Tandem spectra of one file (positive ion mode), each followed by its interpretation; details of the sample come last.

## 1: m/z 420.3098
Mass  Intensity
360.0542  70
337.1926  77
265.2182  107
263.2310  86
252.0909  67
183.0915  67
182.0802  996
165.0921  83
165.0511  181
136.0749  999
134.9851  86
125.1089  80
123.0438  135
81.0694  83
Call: Tentatively Tyr-C16:0, CCCCCCCCCCCCCCCC(=O)NC(Cc1ccc(O)cc1)C(=O)O or a related isomer (C25H41NO4, [M+H]+). Class: Carboxylic acids and derivatives. A better scan would help confirm this. Estimated probability 0.69. It comes off at 5.9 min.
Chance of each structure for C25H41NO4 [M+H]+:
  12% Tyr-C16:0, CCCCCCCCCCCCCCCC(=O)NC(Cc1ccc(O)cc1)C(=O)O
  4% ethyl 3-(4-hydroxyphenyl)-2-(tetradecanoylamino)propanoate, CCCCCCCCCCCCCC(=O)NC(Cc1ccc(O)cc1)C(=O)OCC
  84% not listed
Fragment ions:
  81.0694 C6H9+
  123.0438 C7H7O2+
  136.0749 C8H10NO+
  182.0802 C9H12NO3+

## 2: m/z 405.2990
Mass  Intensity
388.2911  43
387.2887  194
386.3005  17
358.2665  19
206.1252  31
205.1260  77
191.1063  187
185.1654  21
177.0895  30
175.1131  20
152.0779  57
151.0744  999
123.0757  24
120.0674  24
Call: The ion is C25H41O4+. A better scan would help confirm this. Estimated probability 0.95. It comes off at 5.9 min.
Chance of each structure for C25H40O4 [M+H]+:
  13% 11'-Carboxy-gamma-chromanol, Cc1c(O)cc2c(c1C)OC(C)(CCCC(C)CCCC(C)CCC(=O)O)CC2
  5% methyl 2,4-dimethoxy-6-pentadec-8-enylbenzoate, CCCCCCC=CCCCCCCCc1cc(OC)cc(OC)c1C(=O)OC
  82% not listed
Fragment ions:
  151.0744 C9H11O2+
  191.1063 C12H15O2+
  387.2887 C25H39O3+ loss of H2O

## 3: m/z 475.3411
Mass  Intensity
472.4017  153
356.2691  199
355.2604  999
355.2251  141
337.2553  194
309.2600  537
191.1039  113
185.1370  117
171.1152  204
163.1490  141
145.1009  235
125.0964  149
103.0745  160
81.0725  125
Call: Ion formula probably C29H47O5+. It comes off at 5.9 min.

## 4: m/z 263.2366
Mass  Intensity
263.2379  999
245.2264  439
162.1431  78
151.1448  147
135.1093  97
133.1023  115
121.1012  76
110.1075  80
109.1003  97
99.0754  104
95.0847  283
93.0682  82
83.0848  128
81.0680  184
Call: The ion is C18H31O+. A better scan would help confirm this. It comes off at 6.0 min.

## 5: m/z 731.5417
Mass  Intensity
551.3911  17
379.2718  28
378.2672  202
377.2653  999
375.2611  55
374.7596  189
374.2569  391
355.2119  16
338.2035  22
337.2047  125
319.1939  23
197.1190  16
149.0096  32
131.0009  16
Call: Likely the lipid MG 18:2 (C21H38O4, [2M+Na]+). This ion alone may not settle the call. Estimated probability 0.77. It comes off at 6.0 min.
Fragment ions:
  377.2653 C21H38NaO4+

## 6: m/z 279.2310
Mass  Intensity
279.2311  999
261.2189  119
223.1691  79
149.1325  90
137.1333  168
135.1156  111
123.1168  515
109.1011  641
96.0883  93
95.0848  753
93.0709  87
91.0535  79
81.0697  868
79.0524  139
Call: Likely the lipid FA 18:3 (C18H30O2, [M+H]+). Estimated probability 0.81. It comes off at 6.0 min.
Fragment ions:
  81.0697 C6H9+ loss of C12H22O2
  91.0535 C7H7+ loss of C11H24O2
  95.0848 C7H11+ loss of C11H20O2
  109.1011 C8H13+ loss of C10H18O2
  123.1168 C9H15+ loss of C9H16O2
  135.1156 C10H15+ loss of C8H16O2
  149.1325 C11H17+ loss of C7H14O2
  223.1691 C14H23O2+ loss of C4H8
  279.2311 precursor

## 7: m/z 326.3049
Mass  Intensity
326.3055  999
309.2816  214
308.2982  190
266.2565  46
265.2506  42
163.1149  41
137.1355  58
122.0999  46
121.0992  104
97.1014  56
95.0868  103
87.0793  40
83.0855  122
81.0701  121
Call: The ion is C20H40NO2+. It comes off at 6.0 min.

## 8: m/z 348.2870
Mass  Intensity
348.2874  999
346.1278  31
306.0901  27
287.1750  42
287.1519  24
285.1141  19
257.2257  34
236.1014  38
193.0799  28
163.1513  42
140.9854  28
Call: Ion formula probably C22H38NO2+. A better scan would help confirm this. It comes off at 6.0 min.

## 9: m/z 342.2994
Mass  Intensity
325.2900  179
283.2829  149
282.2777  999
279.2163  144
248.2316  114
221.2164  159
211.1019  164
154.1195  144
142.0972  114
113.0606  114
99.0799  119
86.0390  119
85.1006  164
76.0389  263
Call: The ion is C20H40NO3+. It comes off at 6.0 min.

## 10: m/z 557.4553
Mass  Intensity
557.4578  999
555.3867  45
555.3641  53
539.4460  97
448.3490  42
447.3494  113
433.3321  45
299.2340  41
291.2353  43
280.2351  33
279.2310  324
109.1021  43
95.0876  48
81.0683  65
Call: Ion formula probably C36H61O4+. It comes off at 6.1 min.

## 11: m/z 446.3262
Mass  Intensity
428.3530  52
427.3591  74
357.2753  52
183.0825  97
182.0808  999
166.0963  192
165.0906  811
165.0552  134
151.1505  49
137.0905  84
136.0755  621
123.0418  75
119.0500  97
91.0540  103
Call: Ion formula probably C27H44NO4+. A better scan would help confirm this. Estimated probability 0.88. It comes off at 6.1 min.
Fragment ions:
  91.0540 C7H7+
  136.0755 C8H10NO+
  165.0906 C10H13O2+
  182.0808 C9H12NO3+

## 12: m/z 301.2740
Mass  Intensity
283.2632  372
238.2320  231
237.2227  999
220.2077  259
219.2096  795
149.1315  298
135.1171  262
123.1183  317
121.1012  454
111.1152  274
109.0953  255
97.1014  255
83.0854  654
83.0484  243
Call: Ion formula probably C18H37O3+. It comes off at 6.1 min.

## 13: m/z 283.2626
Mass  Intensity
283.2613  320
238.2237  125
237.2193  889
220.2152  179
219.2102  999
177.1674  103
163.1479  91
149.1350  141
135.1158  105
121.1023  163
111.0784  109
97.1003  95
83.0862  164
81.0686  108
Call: Tentatively the lipid FA 16:1 ethyl ester (C18H34O2, [M+H]+). A better scan would help confirm this. Estimated probability 0.68. It comes off at 6.1 min.
Fragment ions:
  83.0862 C6H11+
  97.1003 C7H13+ loss of C11H22O2
  135.1158 C10H15+ loss of C8H20O2
  219.2102 C16H27+ loss of C2H8O2
  237.2193 C16H29O+ loss of C2H6O
  283.2613 precursor

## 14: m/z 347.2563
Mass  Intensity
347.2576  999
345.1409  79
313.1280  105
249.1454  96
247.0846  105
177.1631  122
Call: Ion formula probably C22H35O3+. A better scan would help confirm this. It comes off at 6.1 min.

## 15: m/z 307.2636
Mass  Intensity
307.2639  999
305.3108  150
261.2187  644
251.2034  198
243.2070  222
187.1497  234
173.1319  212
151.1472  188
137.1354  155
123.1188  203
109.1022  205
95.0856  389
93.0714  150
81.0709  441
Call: The ion is C20H35O2+. It comes off at 6.1 min.

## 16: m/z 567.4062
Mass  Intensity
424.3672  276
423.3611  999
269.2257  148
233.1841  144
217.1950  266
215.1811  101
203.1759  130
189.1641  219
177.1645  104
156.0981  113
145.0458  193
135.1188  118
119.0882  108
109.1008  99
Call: Ion formula probably C36H55O5+. A better scan would help confirm this. Estimated probability 0.63. It comes off at 6.1 min.
Fragment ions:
  109.1008 C8H13+
  189.1641 C14H21+
  217.1950 C16H25+
  269.2257 C20H29+
  423.3611 C30H47O+ loss of C6H8O4

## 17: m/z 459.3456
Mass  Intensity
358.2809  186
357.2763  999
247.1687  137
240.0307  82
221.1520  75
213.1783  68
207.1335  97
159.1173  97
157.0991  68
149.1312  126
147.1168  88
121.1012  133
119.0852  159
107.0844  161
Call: Ion formula probably C29H47O4+. Class: Steroids and steroid derivatives. Estimated probability 0.79. It comes off at 6.2 min.
Chance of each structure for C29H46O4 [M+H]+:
  7% CC(CCC(=O)O)C1CCC2C3=CCC4CC(OC5CCCCO5)CCC4(C)C3CCC21C
  6% CC(CCC(=O)O)C1CCC2C3CC=C4CC(OC5CCCCO5)CCC4(C)C3CCC12C
  4% CC(CCC=O)C1CCC2C3C(=O)CC4CC(OC5CCCCO5)CCC4(C)C3CCC12C
  83% not listed
Fragment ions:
  107.0844 C8H11+
  119.0852 C9H11+
  121.1012 C9H13+
  147.1168 C11H15+
  149.1312 C11H17+
  159.1173 C12H15+
  221.1520 C14H21O2+
  247.1687 C16H23O2+
  357.2763 C24H37O2+ loss of C5H10O2

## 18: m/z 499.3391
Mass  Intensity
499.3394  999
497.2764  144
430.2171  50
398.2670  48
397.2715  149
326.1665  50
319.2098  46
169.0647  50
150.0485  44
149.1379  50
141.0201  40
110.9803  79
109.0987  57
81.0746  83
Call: Ion formula probably C29H48NaO5+. This ion alone may not settle the call. It comes off at 6.2 min.

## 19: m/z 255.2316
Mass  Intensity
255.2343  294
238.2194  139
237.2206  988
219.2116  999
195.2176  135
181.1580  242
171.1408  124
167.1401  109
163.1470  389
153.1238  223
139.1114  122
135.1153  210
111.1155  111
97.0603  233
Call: The ion is C16H31O2+. It comes off at 6.2 min.

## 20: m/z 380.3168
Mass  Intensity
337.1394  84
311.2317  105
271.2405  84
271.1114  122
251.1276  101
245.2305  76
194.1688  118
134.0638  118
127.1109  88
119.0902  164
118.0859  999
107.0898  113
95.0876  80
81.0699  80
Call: Ion C23H42NO3+, likely [M+H]+ of C23H41NO3; structure open. Class: Carboxylic acids and derivatives. Estimated probability 0.88. It comes off at 6.2 min.
Fragment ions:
  81.0699 C6H9+
  118.0859 C5H12NO2+
  127.1109 C8H15O+
  271.2405 C20H31+ loss of C3H11NO3

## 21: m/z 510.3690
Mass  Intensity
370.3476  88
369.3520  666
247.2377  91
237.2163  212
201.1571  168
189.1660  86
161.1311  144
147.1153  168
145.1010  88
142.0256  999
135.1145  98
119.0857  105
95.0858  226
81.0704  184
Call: Likely CC(C)CCCC(C)C1CCC2C3CC=C4CC(OP(=O)(O)OCCN)CCC4(C)C3CCC12C or a close isomer (C29H52NO4P, [M+H]+). Class: Steroids and steroid derivatives. Estimated probability 0.71. It comes off at 6.2 min.
Chance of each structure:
  45% CC(C)CCCC(C)C1CCC2C3CC=C4CC(OP(=O)(O)OCCN)CCC4(C)C3CCC12C as [M+H]+
  9% CC(C)CCCC(C)C1CCC2C3CC=C4CC(OP5(=O)OCCO5)CCC4(C)C3CCC12C as [M+NH4]+
  46% not listed
Fragment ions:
  81.0704 C6H9+
  95.0858 C7H11+
  119.0857 C9H11+
  142.0256 C2H9NO4P+
  145.1010 C11H13+
  161.1311 C12H17+
  369.3520 C27H45+ loss of C2H8NO4P
  370.3476 C26H44N+ loss of C3H9O4P

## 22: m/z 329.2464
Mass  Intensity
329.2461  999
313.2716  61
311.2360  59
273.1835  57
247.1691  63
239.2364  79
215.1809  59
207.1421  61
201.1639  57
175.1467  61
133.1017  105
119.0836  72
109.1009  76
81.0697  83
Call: The ion is C22H33O2+. It comes off at 6.3 min.

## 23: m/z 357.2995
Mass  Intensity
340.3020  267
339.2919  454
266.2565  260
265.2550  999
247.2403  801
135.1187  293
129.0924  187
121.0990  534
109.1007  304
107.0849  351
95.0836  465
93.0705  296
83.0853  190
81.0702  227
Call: The ion is C21H41O4+. A better scan would help confirm this. It comes off at 6.3 min.

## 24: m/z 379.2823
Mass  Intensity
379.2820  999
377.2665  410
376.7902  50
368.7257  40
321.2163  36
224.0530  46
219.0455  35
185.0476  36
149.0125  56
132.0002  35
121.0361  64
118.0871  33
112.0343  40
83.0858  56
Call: Ion formula probably C23H39O4+. A better scan would help confirm this. It comes off at 6.4 min.

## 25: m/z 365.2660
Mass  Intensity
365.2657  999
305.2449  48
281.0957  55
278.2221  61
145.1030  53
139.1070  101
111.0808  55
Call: Ion formula probably C20H38NaO4+. This ion alone may not settle the call. It comes off at 6.4 min.

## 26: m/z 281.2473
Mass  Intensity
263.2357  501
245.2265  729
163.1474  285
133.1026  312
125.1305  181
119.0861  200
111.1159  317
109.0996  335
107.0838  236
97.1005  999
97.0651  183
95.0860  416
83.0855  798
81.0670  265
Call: Ion C18H33O2+, likely [M+H]+ of C18H32O2; structure open. Class: Fatty Acyls. Estimated probability 0.81. It comes off at 6.4 min.
Fragment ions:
  83.0855 C6H11+ loss of C12H22O2
  95.0860 C7H11+ loss of C11H22O2
  97.0651 C6H9O+ loss of C12H24O
  97.1005 C7H13+ loss of C11H20O2
  111.1159 C8H15+ loss of C10H18O2
  119.0861 C9H11+ loss of C9H22O2
  163.1474 C12H19+ loss of C6H14O2
  245.2265 C18H29+ loss of 2 H2O
  263.2357 C18H31O+ loss of H2O

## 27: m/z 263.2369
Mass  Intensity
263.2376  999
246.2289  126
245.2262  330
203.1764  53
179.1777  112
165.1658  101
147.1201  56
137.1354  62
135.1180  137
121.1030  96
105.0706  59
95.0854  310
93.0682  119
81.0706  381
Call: The ion is C18H31O+. Possibly formed in the source. It comes off at 6.4 min.

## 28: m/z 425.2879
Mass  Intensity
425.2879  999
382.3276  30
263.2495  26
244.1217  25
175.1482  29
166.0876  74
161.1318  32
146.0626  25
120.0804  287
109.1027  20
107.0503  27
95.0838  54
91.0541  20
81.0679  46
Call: Low-mass fragments fit 161.1318 C12H17+, 120.0804 C8H10N+, 91.0541 C7H7+. Commonly read as 120.0804 (phenylalanine immonium), though other structures fit. No formula scored well. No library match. It comes off at 6.5 min.

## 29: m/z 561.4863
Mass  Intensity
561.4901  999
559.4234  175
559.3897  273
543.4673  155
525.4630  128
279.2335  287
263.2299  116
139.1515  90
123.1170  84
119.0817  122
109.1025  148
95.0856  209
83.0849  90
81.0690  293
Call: Mass differences fit 2 H2O to 525.4630. Low-mass fragments fit 123.1170 C9H15+, 95.0856 C7H11+, 83.0849 C6H11+, 81.0690 C6H9+. No formula scored well. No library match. It comes off at 6.6 min.

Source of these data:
Species: Homo sapiens
Mass spectrometer: maXis
Study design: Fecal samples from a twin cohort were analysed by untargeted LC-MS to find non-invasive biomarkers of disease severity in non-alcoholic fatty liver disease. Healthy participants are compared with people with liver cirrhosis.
Material: feces
Clinical group: liver cirrhosis
Method: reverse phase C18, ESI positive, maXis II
Extract: methanol-water (1:1)
Data set: twin study
